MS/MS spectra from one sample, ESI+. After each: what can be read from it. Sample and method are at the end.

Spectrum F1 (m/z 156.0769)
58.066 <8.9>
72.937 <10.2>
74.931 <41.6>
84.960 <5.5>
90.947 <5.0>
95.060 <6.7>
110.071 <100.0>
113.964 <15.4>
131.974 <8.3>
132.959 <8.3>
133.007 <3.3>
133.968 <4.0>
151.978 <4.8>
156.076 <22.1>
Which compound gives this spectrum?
[M+H]+ of C6H9N3O2, probably histidine, NC(Cc1c[nH]cn1)C(=O)O. Confidence 0.86. Retention 0.3 min.
Fragment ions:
156.076: C6H10N3O2+ (precursor)
110.071: C5H8N3+ histidine immonium
95.060: C5H7N2+
58.066: C3H8N+
Candidates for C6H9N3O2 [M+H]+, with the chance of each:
histidine, NC(Cc1c[nH]cn1)C(=O)O, p=0.86
not listed, p=0.14

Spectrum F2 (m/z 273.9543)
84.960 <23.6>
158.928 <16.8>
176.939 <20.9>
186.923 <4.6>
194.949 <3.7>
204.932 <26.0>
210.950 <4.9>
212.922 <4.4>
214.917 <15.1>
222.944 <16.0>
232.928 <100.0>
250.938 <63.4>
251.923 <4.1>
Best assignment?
Likely inorganic or metal-containing ion. Confidence 0.80. Retention 0.2 min.

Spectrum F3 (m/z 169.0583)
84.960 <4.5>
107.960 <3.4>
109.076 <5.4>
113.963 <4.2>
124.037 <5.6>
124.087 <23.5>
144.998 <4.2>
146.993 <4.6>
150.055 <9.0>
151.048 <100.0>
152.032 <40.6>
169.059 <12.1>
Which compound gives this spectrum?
[M+Na]+ of C5H10N2O3, probably Glutamine, NC(=O)CCC(N)C(=O)O. Likely class: Carboxylic acids and derivatives. Confidence 0.80. Retention 0.3 min.
Fragment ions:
169.059: C5H10N2NaO3+ (precursor)
152.032: C5H7NNaO3+
151.048: C5H8N2NaO2+
124.037: C4H7NNaO2+
Candidates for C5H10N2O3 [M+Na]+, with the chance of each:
Glutamine, NC(=O)CCC(N)C(=O)O, p=0.80
not listed, p=0.20

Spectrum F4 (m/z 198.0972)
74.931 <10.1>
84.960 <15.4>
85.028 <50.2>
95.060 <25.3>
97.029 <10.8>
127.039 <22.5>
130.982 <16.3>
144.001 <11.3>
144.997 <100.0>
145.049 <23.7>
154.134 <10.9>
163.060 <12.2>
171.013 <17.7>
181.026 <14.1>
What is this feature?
Best ion formula, uncertain: C6H16NO6+. Much of the strong signal is not assigned to this ion. Retention 0.3 min.

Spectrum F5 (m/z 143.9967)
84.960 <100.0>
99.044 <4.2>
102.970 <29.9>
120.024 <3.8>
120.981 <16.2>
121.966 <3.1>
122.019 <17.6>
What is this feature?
Likely inorganic or metal-containing ion. Confidence 0.80. Retention 0.2 min.

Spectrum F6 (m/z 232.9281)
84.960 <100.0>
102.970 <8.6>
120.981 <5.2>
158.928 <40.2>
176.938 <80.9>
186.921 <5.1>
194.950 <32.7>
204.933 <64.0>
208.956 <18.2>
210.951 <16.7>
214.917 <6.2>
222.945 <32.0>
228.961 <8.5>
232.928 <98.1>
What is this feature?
Likely inorganic or metal-containing ion. Confidence 0.80. Retention 0.2 min.

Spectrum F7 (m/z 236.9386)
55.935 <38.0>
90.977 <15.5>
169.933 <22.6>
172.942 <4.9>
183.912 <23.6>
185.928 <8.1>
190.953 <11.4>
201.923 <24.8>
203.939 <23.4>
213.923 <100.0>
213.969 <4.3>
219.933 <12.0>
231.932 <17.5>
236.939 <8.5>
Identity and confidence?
Likely inorganic or metal-containing ion. Confidence 0.80. Retention 0.1 min.

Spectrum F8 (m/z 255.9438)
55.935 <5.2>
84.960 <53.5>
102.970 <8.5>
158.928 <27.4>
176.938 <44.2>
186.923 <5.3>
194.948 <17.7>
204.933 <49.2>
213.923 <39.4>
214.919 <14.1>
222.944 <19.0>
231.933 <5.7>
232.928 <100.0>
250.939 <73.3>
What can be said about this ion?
Likely inorganic or metal-containing ion. Confidence 0.80. Retention 0.2 min.

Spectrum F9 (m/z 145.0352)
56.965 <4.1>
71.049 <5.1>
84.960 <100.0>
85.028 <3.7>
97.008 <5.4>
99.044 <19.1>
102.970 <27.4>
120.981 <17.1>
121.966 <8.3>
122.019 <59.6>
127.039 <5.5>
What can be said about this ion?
No formula scored well. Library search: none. Retention 0.1 min.

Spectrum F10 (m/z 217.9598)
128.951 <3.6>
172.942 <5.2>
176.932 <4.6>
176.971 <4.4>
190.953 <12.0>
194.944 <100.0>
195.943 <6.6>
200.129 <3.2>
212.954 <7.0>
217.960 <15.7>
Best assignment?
Likely inorganic or metal-containing ion. Confidence 0.80. Retention 0.2 min.

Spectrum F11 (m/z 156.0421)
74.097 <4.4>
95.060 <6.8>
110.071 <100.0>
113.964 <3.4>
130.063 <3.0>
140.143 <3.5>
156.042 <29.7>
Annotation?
Likely inorganic or metal-containing ion. This scan alone may not settle the call. Confidence 0.78. Retention 0.2 min.

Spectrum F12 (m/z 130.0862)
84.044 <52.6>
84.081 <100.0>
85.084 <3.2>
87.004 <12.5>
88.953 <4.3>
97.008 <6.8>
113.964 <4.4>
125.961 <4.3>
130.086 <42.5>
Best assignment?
C6H12NO2+; most likely C6H11NO2 as [M+H]+. No structure assigned. Likely class: Carboxylic acids and derivatives. This scan alone may not settle the call. Confidence 0.92. Retention 0.2 min.
Fragment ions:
130.086: C6H12NO2+ (precursor)
84.081: C5H10N+
84.044: C4H6NO+
Candidates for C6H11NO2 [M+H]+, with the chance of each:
Pipecolic acid, O=C(O)C1CCCCN1, p=0.44
N-Methyl-L-proline, CN1CCCC1C(=O)O, p=0.04
not listed, p=0.52

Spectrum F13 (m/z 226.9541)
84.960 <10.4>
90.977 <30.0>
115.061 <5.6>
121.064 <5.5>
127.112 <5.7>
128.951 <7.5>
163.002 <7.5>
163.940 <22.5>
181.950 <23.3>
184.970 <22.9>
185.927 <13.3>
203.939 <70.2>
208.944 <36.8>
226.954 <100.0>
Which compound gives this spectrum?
Likely inorganic or metal-containing ion. Confidence 0.80. Retention 0.2 min.

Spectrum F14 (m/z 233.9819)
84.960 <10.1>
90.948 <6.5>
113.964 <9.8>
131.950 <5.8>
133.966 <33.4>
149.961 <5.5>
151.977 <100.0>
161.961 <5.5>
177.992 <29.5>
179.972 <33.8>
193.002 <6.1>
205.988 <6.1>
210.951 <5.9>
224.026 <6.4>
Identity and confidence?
Likely inorganic or metal-containing ion. Confidence 0.80. Retention 0.3 min.

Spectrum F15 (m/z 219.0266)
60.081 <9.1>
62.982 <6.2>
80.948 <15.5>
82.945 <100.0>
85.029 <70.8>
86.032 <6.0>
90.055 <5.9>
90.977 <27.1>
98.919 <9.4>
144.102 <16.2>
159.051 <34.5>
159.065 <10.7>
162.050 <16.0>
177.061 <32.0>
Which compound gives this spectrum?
Best ion formula, uncertain: C6H12KO6+. This ion alone may not settle the call. Much of the strong signal is not assigned to this ion. Retention 0.3 min.

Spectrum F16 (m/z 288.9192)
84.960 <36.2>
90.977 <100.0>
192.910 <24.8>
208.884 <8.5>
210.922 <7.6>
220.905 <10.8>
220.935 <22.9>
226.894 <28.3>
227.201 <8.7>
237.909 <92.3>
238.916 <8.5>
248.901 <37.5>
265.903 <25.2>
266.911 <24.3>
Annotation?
Likely inorganic or metal-containing ion. Confidence 0.80. Retention 0.1 min.

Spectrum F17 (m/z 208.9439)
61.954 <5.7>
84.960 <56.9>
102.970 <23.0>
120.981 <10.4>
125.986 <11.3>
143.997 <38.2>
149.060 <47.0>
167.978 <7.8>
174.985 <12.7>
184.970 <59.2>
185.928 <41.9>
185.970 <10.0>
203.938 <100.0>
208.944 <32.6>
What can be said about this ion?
Likely inorganic or metal-containing ion. Confidence 0.80. Retention 0.1 min.

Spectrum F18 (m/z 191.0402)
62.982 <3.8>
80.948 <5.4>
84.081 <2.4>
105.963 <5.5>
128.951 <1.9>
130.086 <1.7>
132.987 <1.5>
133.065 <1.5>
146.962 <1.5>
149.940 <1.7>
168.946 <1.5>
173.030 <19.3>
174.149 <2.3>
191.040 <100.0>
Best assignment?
Neutral losses: H2O to 173.030. No formula scored well. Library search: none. Retention 0.3 min.

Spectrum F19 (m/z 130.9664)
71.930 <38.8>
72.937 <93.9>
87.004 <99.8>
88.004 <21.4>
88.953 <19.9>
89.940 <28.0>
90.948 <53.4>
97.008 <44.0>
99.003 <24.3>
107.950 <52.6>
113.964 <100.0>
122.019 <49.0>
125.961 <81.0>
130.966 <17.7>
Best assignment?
Likely iron adduct ion: FeC2H5NO2+. Confidence 0.97. Retention 0.1 min.

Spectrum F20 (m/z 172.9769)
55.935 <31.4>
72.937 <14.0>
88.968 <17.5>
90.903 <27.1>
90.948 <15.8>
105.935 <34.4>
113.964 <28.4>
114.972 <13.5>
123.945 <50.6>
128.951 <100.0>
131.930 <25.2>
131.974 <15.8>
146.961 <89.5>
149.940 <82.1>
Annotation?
Likely inorganic or metal-containing ion. Confidence 0.80. Retention 0.3 min.

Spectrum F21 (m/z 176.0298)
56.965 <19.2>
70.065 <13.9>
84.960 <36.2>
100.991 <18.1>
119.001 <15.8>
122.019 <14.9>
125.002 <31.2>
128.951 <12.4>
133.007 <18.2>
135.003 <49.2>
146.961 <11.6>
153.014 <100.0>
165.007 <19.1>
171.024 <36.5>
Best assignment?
No formula scored well. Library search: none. Retention 0.3 min.

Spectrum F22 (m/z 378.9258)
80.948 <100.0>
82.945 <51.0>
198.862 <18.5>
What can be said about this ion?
Likely inorganic or metal-containing ion. Confidence 0.80. Retention 0.3 min.

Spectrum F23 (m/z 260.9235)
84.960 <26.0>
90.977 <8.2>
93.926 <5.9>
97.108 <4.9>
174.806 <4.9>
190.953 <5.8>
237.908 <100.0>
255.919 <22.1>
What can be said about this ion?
Likely inorganic or metal-containing ion. Confidence 0.80. Retention 0.2 min.

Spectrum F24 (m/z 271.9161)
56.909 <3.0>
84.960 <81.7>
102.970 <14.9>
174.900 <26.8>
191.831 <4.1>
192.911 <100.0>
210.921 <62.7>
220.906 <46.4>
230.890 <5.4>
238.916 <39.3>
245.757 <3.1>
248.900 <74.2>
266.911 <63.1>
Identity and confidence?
Likely inorganic or metal-containing ion. Confidence 0.80. Retention 0.1 min.

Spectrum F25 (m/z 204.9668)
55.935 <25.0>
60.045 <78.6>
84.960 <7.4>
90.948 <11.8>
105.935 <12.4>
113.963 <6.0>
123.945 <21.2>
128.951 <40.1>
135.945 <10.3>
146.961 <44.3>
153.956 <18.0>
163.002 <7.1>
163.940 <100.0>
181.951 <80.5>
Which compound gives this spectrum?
Likely inorganic or metal-containing ion. Confidence 0.80. Retention 0.2 min.

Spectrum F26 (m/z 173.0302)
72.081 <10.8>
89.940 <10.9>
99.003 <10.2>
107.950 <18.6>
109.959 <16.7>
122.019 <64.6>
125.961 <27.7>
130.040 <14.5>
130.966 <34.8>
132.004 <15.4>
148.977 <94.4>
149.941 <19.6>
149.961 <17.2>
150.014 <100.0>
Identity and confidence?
Likely inorganic or metal-containing ion. Confidence 0.80. Retention 0.2 min.

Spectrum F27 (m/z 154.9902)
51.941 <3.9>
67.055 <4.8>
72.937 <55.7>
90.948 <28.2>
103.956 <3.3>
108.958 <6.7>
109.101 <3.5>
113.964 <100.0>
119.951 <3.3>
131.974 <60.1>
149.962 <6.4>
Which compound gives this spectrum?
Likely inorganic or metal-containing ion. Confidence 0.80. Retention 0.1 min.

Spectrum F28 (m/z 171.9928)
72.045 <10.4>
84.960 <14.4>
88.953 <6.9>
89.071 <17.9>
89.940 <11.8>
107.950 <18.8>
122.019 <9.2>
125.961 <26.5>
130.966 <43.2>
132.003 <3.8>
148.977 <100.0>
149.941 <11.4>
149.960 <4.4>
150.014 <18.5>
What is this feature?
Likely inorganic or metal-containing ion. Confidence 0.80. Retention 0.1 min.

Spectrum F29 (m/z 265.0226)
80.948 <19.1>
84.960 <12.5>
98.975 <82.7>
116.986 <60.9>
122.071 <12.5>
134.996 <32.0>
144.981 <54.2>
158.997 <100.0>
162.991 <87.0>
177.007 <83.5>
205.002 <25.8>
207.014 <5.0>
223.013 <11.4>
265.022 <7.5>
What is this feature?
Likely calcium adduct ion: CaC7H13O8+. Confidence 0.92. Retention 0.3 min.

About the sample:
Sample metadata: blank injection
